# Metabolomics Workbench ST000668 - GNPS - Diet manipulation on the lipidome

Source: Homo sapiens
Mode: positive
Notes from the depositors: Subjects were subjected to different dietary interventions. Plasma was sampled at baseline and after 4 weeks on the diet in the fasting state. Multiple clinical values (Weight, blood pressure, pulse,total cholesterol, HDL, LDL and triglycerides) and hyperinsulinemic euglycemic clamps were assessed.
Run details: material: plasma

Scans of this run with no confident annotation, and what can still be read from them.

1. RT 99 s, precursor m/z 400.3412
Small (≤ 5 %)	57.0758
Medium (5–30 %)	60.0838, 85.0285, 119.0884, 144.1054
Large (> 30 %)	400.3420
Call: The ion is C23H46NO4+.

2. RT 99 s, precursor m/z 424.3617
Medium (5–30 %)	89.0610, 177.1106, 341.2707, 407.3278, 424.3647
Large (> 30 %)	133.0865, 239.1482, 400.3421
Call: Best ion formula, uncertain: C22H50NO6+.

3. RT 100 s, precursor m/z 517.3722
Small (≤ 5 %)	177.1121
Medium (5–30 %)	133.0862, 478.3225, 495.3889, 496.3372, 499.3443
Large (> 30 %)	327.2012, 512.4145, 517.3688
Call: The ion is C26H54NaO8+. This ion alone may not settle the call. Some main peaks are unassigned, so the spectrum may be mixed.

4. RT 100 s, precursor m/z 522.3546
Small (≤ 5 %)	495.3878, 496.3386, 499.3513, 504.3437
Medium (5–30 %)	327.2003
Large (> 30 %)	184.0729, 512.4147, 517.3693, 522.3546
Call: The ion is C26H53NO7P+. A better scan would help confirm this.

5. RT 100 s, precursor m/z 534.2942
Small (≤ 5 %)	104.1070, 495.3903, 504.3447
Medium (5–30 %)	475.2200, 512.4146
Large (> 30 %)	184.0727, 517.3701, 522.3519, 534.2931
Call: Peaks explained: 475.2200 C21H41KO7P+, 104.1070 C5H14NO+. Best ion formula, uncertain: C24H50KNO7P+.

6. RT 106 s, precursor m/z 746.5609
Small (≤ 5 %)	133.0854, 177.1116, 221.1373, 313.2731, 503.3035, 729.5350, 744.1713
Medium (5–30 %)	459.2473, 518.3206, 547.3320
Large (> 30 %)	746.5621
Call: Best ion formula, uncertain: C37H80NO13+.

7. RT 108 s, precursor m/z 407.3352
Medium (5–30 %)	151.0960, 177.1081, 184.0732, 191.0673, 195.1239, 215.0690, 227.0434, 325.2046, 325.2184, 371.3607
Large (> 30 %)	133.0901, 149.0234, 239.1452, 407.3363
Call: Best ion formula, uncertain: C22H47O6+. Possibly formed in the source. Some main peaks are unassigned, so the spectrum may be mixed.

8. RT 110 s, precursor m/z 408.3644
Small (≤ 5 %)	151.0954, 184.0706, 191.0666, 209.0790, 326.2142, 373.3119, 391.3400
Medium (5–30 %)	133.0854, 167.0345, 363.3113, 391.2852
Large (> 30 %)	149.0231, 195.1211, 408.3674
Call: Assigned ions: 391.3400 C22H47O5+, 363.3113 C20H43O5+, 195.1211 C8H19O5+, 151.0954 C6H15O4+. Tentatively 2-[2-[2-(2-tetradecoxyethoxy)ethoxy]ethoxy]ethanol, CCCCCCCCCCCCCCOCCOCCOCCOCCO or a related isomer (C22H46O5, [M+NH4]+). Class: Organooxygen compounds.
Possible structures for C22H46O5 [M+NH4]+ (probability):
- 2-[2-[2-(2-tetradecoxyethoxy)ethoxy]ethoxy]ethanol, CCCCCCCCCCCCCCOCCOCCOCCOCCO, p=34%
- not listed, p=66%

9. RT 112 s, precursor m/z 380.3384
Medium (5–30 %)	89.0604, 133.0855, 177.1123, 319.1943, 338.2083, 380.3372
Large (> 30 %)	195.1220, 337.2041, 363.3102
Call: Tentatively 3,6,9,12-Tetraoxatetracosan-1-ol, CCCCCCCCCCCCOCCOCCOCCOCCO or a related isomer (C20H42O5, [M+NH4]+). Class: Organooxygen compounds.
Possible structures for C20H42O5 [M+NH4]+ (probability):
- 3,6,9,12-Tetraoxatetracosan-1-ol, CCCCCCCCCCCCOCCOCCOCCOCCO, p=59%
- 2-[2-[2-[2-(3-methylundecoxy)ethoxy]ethoxy]ethoxy]ethanol, CCCCCCCCC(C)CCOCCOCCOCCOCCO, p=5%
- not listed, p=36%

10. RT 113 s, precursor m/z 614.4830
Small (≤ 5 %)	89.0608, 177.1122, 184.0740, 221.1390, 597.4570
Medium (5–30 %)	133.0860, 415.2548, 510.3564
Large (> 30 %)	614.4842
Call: Main product ions: 415.2548 C18H39O10+, 133.0860 C6H13O3+. Likely formula C31H64O10 ([M+NH4]+, ion C31H68NO10+).
Possible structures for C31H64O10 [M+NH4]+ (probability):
- CCCCCCCCCCCCCOCCOCCOCCOCCOCCOCCOCCOCCOCCO, p=5%
- CCCCCCCC(CCCCC)OCCOCCOCCOCCOCCOCCOCCOCCOCCO, p=5%
- CCCCCCCCCCCC(C)OCCOCCOCCOCCOCCOCCOCCOCCOCCO (in silico), p=3%
- not listed, p=87%

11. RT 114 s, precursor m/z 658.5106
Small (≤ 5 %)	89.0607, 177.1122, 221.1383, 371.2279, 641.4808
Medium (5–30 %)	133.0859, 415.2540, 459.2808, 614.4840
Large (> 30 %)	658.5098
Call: Best ion formula, uncertain: C33H72NO11+. A better scan would help confirm this.
Possible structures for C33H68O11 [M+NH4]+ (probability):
- CCCCCCCCCCCC(C)OCCOCCOCCOCCOCCOCCOCCOCCOCCOCCO, p=18%
- C13-Alcohol-10-ethoxylate, CCCCCCCCCCCCCOCCOCCOCCOCCOCCOCCOCCOCCOCCOCCO, p=7%
- not listed, p=75%

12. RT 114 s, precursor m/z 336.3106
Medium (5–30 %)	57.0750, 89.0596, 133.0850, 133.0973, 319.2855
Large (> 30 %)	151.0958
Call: [M+NH4]+ of C18H38O4; probably Triethylene Glycol Monododecyl Ether, CCCCCCCCCCCCOCCOCCOCCO or a near isomer. Class: Organooxygen compounds. A better scan would help confirm this.
Possible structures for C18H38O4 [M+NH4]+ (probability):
- Triethylene Glycol Monododecyl Ether, CCCCCCCCCCCCOCCOCCOCCO, p=72%
- not listed, p=28%

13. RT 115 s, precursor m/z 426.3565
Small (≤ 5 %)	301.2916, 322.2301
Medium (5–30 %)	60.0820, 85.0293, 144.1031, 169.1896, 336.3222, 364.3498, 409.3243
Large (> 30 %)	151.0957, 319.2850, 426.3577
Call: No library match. Formula candidates: C25H48NO4+ (score 0.66, explains 46%). The first would be C25H47NO4 as [M+H]+. If C25H48NO4+: assigned ions: 319.2850 C18H39O4+, 151.0957 C6H15O4+, 85.0293 C4H5O2+.

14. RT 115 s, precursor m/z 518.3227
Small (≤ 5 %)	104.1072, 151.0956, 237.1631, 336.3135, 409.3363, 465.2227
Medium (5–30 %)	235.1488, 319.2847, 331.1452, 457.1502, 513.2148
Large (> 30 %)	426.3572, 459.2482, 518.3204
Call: Main product ions: 459.2482 C21H41NaO7P+, 426.3572 C23H49NNaO4+, 319.2847 C18H39O4+, 235.1488 C18H19+, 151.0956 C6H15O4+, 104.1072 C5H14NO+. Tentatively the lipid LPC 16:0 (C24H50NO7P, [M+Na]+).

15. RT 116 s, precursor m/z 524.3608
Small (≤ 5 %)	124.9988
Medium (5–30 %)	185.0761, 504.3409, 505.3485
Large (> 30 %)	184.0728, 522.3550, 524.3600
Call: Best ion formula, uncertain: C26H53NO7P+. What was isolated is the M+2 isotope of that ion.

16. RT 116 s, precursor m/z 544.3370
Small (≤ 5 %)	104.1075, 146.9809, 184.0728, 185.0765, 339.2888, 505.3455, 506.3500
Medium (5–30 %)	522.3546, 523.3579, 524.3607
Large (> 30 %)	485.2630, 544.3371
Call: The ion is C26H52NNaO7P+. A better scan would help confirm this.

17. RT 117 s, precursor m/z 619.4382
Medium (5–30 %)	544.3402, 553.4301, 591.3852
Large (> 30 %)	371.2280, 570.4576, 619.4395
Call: Best ion formula, uncertain: C31H64NaO10+. This ion alone may not settle the call. Some main peaks are unassigned, so the spectrum may be mixed.

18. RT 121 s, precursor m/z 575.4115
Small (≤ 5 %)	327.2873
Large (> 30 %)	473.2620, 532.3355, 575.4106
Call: The ion is C29H60NaO9+. This ion alone may not settle the call. Some main peaks are unassigned, so the spectrum may be mixed.

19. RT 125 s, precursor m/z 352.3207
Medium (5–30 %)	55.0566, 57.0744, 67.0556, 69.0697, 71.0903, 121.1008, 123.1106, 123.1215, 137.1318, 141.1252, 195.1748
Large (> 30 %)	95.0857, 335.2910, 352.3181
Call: The ion is C22H42NO2+. A better scan would help confirm this.

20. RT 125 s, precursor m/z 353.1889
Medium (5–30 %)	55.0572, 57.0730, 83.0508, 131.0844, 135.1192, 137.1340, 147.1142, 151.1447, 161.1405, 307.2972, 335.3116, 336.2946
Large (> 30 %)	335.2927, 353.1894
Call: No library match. No formula scored well. Fragments with one fitting formula: 161.1405 C6H17N4O+.

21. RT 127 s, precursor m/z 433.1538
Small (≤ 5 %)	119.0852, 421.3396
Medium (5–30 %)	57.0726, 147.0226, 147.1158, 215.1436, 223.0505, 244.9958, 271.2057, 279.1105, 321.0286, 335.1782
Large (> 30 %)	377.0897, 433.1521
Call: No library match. No formula scored well. Mass differences fit C4H8 to 377.0897, H3PO4 to 335.1782. Fragments with one fitting formula: 119.0852 C9H11+.

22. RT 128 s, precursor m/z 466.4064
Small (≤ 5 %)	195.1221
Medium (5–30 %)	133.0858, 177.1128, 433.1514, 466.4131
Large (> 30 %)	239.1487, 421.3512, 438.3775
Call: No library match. No formula scored well. Mass differences fit C2H4 to 438.3775, C2H7N to 421.3512.

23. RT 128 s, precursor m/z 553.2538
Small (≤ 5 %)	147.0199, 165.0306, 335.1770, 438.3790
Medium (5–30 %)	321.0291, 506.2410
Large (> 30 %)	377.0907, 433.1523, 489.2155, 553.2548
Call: Best ion formula, uncertain: C33H38NaO6+. This ion alone may not settle the call. Some main peaks are unassigned, so the spectrum may be mixed.

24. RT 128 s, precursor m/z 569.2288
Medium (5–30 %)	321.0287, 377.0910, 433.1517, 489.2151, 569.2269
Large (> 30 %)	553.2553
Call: Best ion formula, uncertain: C33H38KO6+. This ion alone may not settle the call. Some main peaks are unassigned, so the spectrum may be mixed.

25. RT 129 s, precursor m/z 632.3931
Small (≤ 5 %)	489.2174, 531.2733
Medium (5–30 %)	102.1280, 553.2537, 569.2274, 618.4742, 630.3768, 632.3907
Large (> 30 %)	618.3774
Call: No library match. Formula candidates: C39H54NO6+ (score 0.11, explains 64%). Fragments with one fitting formula: 102.1280 C6H16N+.

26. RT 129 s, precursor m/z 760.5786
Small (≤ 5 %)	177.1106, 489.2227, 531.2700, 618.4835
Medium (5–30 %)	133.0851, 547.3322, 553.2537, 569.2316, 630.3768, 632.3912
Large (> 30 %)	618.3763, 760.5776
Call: Best ion formula, uncertain: C38H82NO13+. This spectrum alone may not be enough to confirm it. Some main peaks are unassigned, so the spectrum may be mixed.

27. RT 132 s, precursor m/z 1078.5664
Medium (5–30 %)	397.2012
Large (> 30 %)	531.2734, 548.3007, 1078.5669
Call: Best ion formula, uncertain: C66H80NO12+. This ion alone may not settle the call. Some main peaks are unassigned, so the spectrum may be mixed.

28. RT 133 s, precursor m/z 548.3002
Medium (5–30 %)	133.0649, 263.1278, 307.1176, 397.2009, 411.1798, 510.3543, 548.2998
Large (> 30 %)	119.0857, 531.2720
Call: Main product ions: 531.2720 C33H39O6+, 263.1278 C15H19O4+, 119.0857 C9H11+. Likely formula C33H38O6 ([M+NH4]+, ion C33H42NO6+).

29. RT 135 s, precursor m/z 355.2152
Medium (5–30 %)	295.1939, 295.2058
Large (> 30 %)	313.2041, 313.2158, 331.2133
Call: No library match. No formula scored well. Mass differences fit C2H2O to 313.2041, C2H4O2 to 295.1939.
